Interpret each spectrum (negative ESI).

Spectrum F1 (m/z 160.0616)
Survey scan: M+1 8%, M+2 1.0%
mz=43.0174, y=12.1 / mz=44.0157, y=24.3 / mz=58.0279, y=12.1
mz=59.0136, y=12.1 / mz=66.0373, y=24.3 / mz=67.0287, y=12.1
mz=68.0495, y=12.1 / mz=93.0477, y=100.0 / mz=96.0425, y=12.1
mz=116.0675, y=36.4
Ion formula probably C6H10NO4-. Some main peaks are unassigned, so the spectrum may be mixed. Eluted at 6.8 min.

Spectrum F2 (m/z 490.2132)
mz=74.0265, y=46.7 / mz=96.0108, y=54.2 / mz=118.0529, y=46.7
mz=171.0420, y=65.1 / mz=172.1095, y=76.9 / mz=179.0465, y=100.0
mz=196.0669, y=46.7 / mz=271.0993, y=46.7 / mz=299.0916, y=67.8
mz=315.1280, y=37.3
No formula scored well. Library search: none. Eluted at 6.8 min.

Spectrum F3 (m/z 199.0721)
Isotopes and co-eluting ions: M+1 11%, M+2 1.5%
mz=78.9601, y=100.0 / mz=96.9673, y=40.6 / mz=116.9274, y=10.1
Reads as inorganic or metal-containing ion. Eluted at 6.9 min.

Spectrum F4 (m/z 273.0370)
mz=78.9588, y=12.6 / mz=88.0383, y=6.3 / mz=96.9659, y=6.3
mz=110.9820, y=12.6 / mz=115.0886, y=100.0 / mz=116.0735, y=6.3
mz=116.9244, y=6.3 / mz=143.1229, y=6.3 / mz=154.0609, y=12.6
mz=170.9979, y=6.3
C7H14O9P-; most likely C7H15O9P as [M-H]-. No structure assigned. Some main peaks are unassigned, so the spectrum may be mixed. Eluted at 6.9 min.

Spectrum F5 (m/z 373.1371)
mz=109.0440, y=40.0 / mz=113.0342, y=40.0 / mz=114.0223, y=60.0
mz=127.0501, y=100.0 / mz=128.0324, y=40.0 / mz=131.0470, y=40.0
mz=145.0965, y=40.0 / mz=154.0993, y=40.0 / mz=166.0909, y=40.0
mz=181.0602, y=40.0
Small ions: 113.0342 C4H5N2O2-. No formula scored well. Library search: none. The spectrum may be mixed. Eluted at 6.9 min.

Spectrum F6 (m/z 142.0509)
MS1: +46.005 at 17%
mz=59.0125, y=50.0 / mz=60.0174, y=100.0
C6H8NO3-; most likely C6H9NO3 as [M-H]-. No structure assigned. Some main peaks are unassigned, so the spectrum may be mixed. Eluted at 6.9 min.

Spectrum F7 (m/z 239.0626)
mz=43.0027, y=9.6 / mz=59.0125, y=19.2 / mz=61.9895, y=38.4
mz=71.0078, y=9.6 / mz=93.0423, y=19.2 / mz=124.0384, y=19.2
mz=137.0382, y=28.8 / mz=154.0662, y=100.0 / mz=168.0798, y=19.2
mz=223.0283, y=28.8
Ion formula probably C8H12N2NaO5-. Another ion of the same compound would help confirm this. Some main peaks are unassigned, so the spectrum may be mixed. The spectrum may be mixed. Eluted at 6.9 min.

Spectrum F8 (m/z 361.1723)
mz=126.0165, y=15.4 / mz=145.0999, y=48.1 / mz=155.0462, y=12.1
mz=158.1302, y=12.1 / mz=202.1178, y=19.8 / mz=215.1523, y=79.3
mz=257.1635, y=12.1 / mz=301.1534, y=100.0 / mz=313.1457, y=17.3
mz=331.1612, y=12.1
Ion formula probably C14H25N4O7-. Eluted at 6.9 min.
Annotated peaks: 331.1612: C13H23N4O6-; 301.1534: C12H21N4O5-; 215.1523: C9H19N4O2-; 202.1178: C8H16N3O3-; 158.1302: C7H16N3O-; 155.0462: C6H7N2O3-

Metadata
Source: Homo sapiens
Instrument: ABI Sciex 6600 TripleTOF
Preparation in this study: Cells washed with PBS, extracted with cold methanol/acetonitrile (1:1), dried, redissolved in acetonitrile/water; HILIC (BEH Amide) with ammonium acetate/hydroxide and acetonitrile gradient; AB Sciex 6600 TripleTOF, positive and negative modes.
Sample: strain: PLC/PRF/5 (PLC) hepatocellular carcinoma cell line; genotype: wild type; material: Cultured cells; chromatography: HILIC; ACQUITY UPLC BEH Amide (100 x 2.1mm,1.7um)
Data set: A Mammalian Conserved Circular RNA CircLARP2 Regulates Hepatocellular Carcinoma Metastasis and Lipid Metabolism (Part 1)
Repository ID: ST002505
